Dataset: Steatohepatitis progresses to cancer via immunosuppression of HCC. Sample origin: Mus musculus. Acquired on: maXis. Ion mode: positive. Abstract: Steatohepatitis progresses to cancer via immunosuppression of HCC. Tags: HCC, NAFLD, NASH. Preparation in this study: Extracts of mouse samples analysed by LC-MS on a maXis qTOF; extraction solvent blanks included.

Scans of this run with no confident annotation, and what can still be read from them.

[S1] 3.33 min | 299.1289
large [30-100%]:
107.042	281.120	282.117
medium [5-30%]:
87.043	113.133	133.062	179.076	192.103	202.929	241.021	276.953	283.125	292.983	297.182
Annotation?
Ion formula C18H19O4+; adduct and structure open. A better scan would help confirm this. Some main peaks are unassigned, so the spectrum may be mixed.

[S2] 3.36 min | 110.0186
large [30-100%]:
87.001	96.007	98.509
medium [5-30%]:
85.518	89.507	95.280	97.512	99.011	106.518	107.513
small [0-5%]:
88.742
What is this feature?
Reads as magnesium adduct ion (MgC2H7O2Na+). A better scan would help confirm this.

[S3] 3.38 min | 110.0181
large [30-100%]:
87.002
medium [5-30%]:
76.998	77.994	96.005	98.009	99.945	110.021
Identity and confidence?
Reads as magnesium adduct ion (MgC2H7O2Na+). A better scan would help confirm this.

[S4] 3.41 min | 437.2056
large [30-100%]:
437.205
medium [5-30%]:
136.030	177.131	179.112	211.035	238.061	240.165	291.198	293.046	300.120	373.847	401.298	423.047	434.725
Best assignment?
Ion formula C23H30N2NaO5+; adduct and structure open. Another ion of the same compound would help confirm this.

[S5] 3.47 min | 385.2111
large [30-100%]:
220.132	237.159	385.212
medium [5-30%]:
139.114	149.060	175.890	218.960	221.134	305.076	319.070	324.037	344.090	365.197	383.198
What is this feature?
Tentative composition C22H29N2O4+.
Assigned peaks: 149.060 = C9H9O2+; 220.132 = C13H18NO2+; 237.159 = C13H21N2O2+; 385.212 = C22H29N2O4+ precursor

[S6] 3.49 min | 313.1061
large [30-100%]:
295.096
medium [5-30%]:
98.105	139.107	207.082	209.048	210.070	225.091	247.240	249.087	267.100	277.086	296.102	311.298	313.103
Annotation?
C18H17O5+; most likely C18H16O5 as [M+H]+. No structure assigned.
Assigned peaks: 207.082 = C15H11O+; 225.091 = C15H13O2+ (loss of C3H4O3); 267.100 = C17H15O3+ (loss of CH2O2); 277.086 = C18H13O3+ (loss of 2 H2O); 295.096 = C18H15O4+ (loss of H2O)

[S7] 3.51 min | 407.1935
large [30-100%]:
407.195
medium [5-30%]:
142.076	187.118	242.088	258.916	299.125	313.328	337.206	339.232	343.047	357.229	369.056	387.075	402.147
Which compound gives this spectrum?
Tentative composition C22H28N2NaO4+. Another ion of the same compound would help confirm this.

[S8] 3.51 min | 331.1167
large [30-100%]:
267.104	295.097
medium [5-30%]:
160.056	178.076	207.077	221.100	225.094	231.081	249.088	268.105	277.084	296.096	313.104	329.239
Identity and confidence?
C18H19O6+; most likely C18H18O6 as [M+H]+. No structure assigned.
Assigned peaks: 231.081 = C17H11O+; 249.088 = C17H13O2+ (loss of CH6O4); 277.084 = C18H13O3+ (loss of 3 H2O); 295.097 = C18H15O4+ (loss of 2 H2O); 313.104 = C18H17O5+ (loss of H2O)

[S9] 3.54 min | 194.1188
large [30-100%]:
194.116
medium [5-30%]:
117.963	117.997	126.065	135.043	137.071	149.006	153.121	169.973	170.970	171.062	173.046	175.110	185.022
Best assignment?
Tentative composition C11H16NO2+. A better scan would help confirm this.

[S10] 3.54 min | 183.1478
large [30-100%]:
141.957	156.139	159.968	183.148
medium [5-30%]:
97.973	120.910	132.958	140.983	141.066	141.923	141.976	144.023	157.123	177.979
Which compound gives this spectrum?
Ion formula C10H19N2O+; adduct and structure open. A better scan would help confirm this. Some main peaks are unassigned, so the spectrum may be mixed.

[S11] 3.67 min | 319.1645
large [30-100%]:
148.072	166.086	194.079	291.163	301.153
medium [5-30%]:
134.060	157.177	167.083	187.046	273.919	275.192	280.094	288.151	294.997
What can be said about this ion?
Tentative composition C17H23N2O4+. A better scan would help confirm this.
Assigned peaks: 134.060 = C8H8NO+; 166.086 = C9H12NO2+; 167.083 = C8H11N2O2+; 194.079 = C10H12NO3+; 301.153 = C17H21N2O3+ (loss of H2O)
Chance of each structure for C17H22N2O4 [M+H]+: CCc1c(Cc2[nH]c(C(=O)O)c(C)c2CC)[nH]c(C(=O)O)c1C, p=0.12; not listed, p=0.88

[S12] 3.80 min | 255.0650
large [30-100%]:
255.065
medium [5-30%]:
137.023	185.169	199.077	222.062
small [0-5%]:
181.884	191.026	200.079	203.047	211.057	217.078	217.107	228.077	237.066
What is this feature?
Tentative composition C15H11O4+.

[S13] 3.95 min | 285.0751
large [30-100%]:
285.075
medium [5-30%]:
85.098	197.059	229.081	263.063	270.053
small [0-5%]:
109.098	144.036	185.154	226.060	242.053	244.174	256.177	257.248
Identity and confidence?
Tentative composition C16H13O5+.

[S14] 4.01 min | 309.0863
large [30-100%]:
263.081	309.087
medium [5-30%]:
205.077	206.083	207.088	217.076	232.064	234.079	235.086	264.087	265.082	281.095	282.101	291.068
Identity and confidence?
[M+H]+ of C17H12N2O4, probably Flazin, O=C(O)c1cc2c([nH]c3ccccc32)c(-c2ccc(CO)o2)n1. Class: Harmala alkaloids.
Assigned peaks: 205.077 = C14H9N2+; 217.076 = C15H9N2+ (loss of C2H4O4); 235.086 = C15H11N2O+ (loss of C2H2O3); 263.081 = C16H11N2O2+ (loss of CH2O2); 281.095 = C16H13N2O3+ (loss of CO); 309.087 = C17H13N2O4+ precursor
Chance of each structure for C17H12N2O4 [M+H]+: Flazin, O=C(O)c1cc2c([nH]c3ccccc32)c(-c2ccc(CO)o2)n1, p=0.78; not listed, p=0.22

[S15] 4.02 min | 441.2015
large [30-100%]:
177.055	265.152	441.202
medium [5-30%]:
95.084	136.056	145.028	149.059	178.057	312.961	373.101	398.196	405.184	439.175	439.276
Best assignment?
Tentatively Diferuloyl putrescine, COc1cc(C=CC(=O)NCCCCNC(=O)C=Cc2ccc(O)c(OC)c2)ccc1O (C24H28N2O6, [M+H]+). Class: Cinnamic acids and derivatives.
Assigned peaks: 95.084 = C7H11+; 145.028 = C9H5O2+; 149.059 = C9H9O2+; 177.055 = C10H9O3+; 398.196 = C23H28NO5+ (loss of HNCO); 405.184 = C24H25N2O4+ (loss of 2 H2O); 441.202 = C24H29N2O6+ precursor
Chance of each structure for C24H28N2O6 [M+H]+: Diferuloyl putrescine, COc1cc(C=CC(=O)NCCCCNC(=O)C=Cc2ccc(O)c(OC)c2)ccc1O, p=0.52; COc1cc(C=CC(=O)N(CCCCN)C(=O)C=Cc2ccc(O)c(OC)c2)ccc1O, p=0.07; COc1ccc(C=CC(=O)NCCCCNC(=O)C=Cc2ccc(OC)c(O)c2)cc1O, p=0.04; not listed, p=0.37

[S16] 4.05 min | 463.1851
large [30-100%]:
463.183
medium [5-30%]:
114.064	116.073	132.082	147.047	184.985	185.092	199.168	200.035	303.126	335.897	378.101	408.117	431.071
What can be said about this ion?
Ion formula C24H28N2NaO6+; adduct and structure open. Another ion of the same compound would help confirm this.

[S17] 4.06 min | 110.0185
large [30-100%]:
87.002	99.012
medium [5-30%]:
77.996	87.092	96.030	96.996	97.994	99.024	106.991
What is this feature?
Reads as magnesium adduct ion (MgC2H7O2Na+). A better scan would help confirm this.

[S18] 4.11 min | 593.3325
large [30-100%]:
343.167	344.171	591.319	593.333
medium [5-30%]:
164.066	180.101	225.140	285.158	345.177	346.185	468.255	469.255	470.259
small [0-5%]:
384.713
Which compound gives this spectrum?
C33H45N4O6+; most likely C33H44N4O6 as [M+H]+. No structure assigned.
Assigned peaks: 164.066 = C4H10N3O4+; 180.101 = C10H14NO2+; 225.140 = C15H17N2+; 468.255 = C31H34NO3+; 469.255 = C28H37O6+; 593.333 = C33H45N4O6+ precursor
Chance of each structure for C33H44N4O6 [M+H]+: CCC1=C(C)C(=O)NC1CC1=NC(=Cc2[nH]c(CC3NC(=O)C(CC)C3C)c(C)c2CCC(=O)O)C(CCC(=O)O)=C1C (in silico), p=0.12; CCC=C(C)C(Cc1[nH]c(C=C2N=C(CC3NC(=O)C(C)=C3CC)C(C)=C2CCC(=O)O)c(CCC(=O)O)c1C)NC=O, p=0.04; not listed, p=0.84

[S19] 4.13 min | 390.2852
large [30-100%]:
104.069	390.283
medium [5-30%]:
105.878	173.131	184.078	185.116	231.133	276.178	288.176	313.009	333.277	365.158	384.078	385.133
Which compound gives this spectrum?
Small ions: 104.069 C4H10NO2+.

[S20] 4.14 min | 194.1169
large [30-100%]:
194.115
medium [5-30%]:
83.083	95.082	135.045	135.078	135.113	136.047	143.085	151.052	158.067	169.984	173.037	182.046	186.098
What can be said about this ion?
Tentative composition C11H16NO2+. A better scan would help confirm this.

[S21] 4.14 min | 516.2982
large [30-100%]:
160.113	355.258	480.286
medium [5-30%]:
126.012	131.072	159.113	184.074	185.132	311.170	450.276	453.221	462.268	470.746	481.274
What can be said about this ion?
Tentative composition C26H46NO7S+. Some main peaks are unassigned, so the spectrum may be mixed.

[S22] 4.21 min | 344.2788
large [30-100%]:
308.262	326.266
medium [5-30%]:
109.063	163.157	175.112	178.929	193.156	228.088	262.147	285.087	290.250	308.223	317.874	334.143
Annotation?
Tentative composition C19H38NO4+. Some main peaks are unassigned, so the spectrum may be mixed.

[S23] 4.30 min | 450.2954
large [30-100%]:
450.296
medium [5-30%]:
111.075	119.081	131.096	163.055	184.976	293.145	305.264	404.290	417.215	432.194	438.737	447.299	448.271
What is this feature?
Tentative composition C24H40N3O5+. A better scan would help confirm this.

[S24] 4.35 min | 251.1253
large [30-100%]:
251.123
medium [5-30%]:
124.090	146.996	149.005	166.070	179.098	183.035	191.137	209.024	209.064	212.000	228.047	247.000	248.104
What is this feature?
Tentative composition C12H20NaO4+. A better scan would help confirm this.

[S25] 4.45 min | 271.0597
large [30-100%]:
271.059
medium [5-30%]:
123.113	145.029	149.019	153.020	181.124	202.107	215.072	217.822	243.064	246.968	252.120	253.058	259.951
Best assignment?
Tentative composition C15H11O5+. A better scan would help confirm this.

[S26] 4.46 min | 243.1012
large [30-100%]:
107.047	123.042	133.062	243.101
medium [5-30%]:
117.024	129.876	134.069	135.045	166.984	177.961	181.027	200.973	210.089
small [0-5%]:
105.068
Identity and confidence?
Ion formula C15H15O3+; adduct and structure open. A better scan would help confirm this.

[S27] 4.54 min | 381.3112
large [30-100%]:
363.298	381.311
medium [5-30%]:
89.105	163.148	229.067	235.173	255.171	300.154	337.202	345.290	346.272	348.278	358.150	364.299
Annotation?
Tentative composition C22H41N2O3+. A better scan would help confirm this.

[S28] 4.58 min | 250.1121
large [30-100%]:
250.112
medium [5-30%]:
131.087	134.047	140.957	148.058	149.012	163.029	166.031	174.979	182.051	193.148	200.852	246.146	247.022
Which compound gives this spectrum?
Tentative composition C11H16N5S+. A better scan would help confirm this.

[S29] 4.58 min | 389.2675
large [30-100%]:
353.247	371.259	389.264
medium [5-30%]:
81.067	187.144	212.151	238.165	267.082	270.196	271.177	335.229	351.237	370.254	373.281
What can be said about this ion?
Tentative composition C24H37O4+. Some main peaks are unassigned, so the spectrum may be mixed.
